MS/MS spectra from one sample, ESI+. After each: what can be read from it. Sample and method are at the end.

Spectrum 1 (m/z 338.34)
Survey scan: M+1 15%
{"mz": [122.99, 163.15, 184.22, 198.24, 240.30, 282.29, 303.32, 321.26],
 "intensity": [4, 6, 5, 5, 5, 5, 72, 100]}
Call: Ion formula C22H44NO+; adduct and structure open. A better scan would help confirm this. RT 2450 s. Collision energy 35.

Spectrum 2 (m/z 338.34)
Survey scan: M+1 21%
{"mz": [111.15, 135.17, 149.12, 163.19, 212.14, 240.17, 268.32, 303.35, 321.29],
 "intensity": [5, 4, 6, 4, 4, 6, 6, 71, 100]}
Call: Ion formula probably C22H44NO+. A better scan would help confirm this. RT 2453 s. Collision energy 35.

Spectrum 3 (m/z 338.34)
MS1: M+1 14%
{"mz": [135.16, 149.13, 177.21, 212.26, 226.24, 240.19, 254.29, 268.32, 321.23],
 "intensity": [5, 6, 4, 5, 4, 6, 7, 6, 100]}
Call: Ion formula probably C22H44NO+. A better scan would help confirm this. RT 2457 s. Collision energy 35.

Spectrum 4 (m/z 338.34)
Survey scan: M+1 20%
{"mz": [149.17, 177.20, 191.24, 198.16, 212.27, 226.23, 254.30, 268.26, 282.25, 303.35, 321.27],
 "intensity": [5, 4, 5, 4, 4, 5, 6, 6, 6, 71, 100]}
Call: Ion formula probably C22H44NO+. A better scan would help confirm this. RT 2458 s. Collision energy 35.

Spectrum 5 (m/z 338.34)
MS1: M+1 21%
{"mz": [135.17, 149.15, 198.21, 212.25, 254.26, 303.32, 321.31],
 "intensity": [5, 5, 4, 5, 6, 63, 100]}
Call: Ion formula C22H44NO+; adduct and structure open. A better scan would help confirm this. RT 2460 s. Collision energy 35.

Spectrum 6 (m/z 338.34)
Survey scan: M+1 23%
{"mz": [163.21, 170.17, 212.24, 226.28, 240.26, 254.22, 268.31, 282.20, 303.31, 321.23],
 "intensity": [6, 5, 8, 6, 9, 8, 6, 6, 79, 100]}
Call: Ion formula C22H44NO+; adduct and structure open. A better scan would help confirm this. RT 2462 s. Collision energy 35.

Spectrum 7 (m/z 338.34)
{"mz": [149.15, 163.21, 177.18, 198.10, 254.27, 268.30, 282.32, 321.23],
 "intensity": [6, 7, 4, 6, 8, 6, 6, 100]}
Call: Ion formula C22H44NO+; adduct and structure open. A better scan would help confirm this. RT 2480 s. Collision energy 35.

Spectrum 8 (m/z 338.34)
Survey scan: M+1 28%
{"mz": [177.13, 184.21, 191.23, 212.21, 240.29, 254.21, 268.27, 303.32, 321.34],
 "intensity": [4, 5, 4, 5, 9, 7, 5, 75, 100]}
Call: Ion formula C22H44NO+; adduct and structure open. A better scan would help confirm this. RT 2483 s. Collision energy 35.

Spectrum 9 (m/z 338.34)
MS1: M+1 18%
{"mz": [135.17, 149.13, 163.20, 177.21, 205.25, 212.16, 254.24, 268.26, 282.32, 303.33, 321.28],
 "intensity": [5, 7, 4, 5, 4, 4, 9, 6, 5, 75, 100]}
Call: Ion formula C22H44NO+; adduct and structure open. A better scan would help confirm this. RT 2490 s. Collision energy 35.

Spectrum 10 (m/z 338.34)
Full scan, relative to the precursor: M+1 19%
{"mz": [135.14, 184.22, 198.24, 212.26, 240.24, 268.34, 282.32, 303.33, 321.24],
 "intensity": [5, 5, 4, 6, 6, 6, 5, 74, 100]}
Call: Ion formula C22H44NO+; adduct and structure open. A better scan would help confirm this. RT 2492 s. Collision energy 35.

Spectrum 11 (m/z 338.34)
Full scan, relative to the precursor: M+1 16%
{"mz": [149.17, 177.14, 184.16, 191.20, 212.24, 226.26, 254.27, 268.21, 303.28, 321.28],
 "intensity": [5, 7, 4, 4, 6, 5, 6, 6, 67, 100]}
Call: Ion formula C22H44NO+; adduct and structure open. A better scan would help confirm this. RT 2494 s. Collision energy 35.

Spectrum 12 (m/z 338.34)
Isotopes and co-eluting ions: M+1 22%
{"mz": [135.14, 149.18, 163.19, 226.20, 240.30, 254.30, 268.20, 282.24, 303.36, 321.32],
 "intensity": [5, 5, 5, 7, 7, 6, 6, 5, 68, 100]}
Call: Ion formula C22H44NO+; adduct and structure open. A better scan would help confirm this. RT 2496 s. Collision energy 35.

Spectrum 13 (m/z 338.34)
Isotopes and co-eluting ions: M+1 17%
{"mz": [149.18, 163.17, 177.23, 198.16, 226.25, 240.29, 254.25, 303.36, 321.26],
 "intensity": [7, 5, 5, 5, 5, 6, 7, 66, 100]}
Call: Ion formula C22H44NO+; adduct and structure open. A better scan would help confirm this. RT 2497 s. Collision energy 35.

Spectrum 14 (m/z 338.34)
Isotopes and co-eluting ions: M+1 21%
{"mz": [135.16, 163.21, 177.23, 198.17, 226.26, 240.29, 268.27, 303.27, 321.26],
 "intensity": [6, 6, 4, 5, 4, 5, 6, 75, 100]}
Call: Ion formula C22H44NO+; adduct and structure open. A better scan would help confirm this. RT 2501 s. Collision energy 35.

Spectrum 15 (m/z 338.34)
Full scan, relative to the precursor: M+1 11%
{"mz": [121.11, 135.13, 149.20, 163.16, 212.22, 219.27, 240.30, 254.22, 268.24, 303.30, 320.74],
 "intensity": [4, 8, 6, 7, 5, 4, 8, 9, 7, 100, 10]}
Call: Ion formula C22H44NO+; adduct and structure open. A better scan would help confirm this. RT 2503 s. Collision energy 35.

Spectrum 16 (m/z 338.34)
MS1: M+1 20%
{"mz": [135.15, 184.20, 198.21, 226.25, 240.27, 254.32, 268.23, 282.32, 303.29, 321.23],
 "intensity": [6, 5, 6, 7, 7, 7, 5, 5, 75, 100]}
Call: Ion formula C22H44NO+; adduct and structure open. A better scan would help confirm this. RT 2507 s. Collision energy 35.

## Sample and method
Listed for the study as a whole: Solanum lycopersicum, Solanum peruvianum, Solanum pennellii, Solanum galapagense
Instrument: LTQ-FT (Thermo Fisher Scientific)
Sample: organism: Solanum pennellii; cultivar: LA0716; tissue: fruit
Title: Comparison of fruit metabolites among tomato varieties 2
